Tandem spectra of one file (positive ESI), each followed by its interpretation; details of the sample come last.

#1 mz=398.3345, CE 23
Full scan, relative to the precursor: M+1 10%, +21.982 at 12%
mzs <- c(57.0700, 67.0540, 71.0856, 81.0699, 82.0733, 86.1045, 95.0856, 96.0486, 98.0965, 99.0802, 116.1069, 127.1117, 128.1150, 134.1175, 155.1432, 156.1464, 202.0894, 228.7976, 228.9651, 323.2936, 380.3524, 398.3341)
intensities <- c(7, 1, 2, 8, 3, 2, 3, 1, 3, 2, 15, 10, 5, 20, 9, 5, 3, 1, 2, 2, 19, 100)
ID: Composition C24H45O4+; not identified further. What was isolated is the M+1 isotope of that ion. Eluted at 15.1 min.

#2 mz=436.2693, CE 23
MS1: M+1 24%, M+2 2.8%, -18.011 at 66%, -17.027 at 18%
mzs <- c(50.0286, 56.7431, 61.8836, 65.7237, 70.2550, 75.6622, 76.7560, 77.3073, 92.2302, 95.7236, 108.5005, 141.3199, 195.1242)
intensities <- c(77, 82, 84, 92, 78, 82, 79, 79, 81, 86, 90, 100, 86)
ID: Ion formula probably C24H38NO6+. A better scan would help confirm this. Much of the strong signal is not assigned to this ion. Eluted at 15.1 min.

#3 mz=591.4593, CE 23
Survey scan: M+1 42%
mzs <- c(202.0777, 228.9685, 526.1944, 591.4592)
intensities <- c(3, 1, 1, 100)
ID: Ion formula probably C34H64NaO6+. A better scan would help confirm this. Eluted at 15.1 min.

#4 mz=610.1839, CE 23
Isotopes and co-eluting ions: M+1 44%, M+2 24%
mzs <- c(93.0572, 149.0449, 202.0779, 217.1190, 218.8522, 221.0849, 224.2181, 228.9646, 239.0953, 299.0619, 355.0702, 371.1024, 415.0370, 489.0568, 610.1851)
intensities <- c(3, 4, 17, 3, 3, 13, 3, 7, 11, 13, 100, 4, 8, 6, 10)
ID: Likely siloxane background ion. Eluted at 15.1 min.

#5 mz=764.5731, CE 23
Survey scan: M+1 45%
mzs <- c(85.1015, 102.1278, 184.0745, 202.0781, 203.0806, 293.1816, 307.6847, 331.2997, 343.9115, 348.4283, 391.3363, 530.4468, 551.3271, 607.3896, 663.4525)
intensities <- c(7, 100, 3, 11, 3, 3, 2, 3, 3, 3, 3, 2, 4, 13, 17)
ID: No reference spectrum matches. No formula scored well. Eluted at 15.1 min.

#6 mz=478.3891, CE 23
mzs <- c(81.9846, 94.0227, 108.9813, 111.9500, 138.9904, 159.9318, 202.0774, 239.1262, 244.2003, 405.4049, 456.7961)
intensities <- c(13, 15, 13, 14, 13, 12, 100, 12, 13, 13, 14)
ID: Ion formula probably C29H52NO4+. The spectrum may be mixed. Eluted at 15.1 min.

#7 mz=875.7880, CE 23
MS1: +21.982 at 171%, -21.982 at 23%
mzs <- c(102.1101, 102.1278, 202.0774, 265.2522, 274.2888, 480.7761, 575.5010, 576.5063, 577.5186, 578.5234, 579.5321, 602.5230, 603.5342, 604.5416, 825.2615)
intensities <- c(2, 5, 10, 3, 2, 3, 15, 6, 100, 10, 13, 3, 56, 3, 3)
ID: Ion formula probably C55H104NO6+. Eluted at 15.2 min.

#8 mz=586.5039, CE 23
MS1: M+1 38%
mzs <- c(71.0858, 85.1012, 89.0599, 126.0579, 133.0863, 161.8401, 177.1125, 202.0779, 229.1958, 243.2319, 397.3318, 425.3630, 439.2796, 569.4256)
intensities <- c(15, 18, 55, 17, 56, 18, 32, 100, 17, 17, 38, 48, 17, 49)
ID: Composition C34H68NO6+; not identified further. Likely class: Glycerolipids. Eluted at 15.2 min.
Peak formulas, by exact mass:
  425.3630 C26H49O4+
  397.3318 C24H45O4+
  243.2319 C15H31O2+
  229.1958 C17H25+
  85.1012 C6H13+
  71.0858 C5H11+

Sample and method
Source: Homo sapiens
Instrument: Thermo Orbitrap Exploris 240
Sample: treatment: HCMV infection (TB40/E-GFP); material: cultured fibroblast cells; strain: HFF-hTERT fibroblasts; time: 72 hours post infection; chromatography: Reversed phase; Phenomenex Kinetex C18 (100 x 2.1mm,2.6um)
Study: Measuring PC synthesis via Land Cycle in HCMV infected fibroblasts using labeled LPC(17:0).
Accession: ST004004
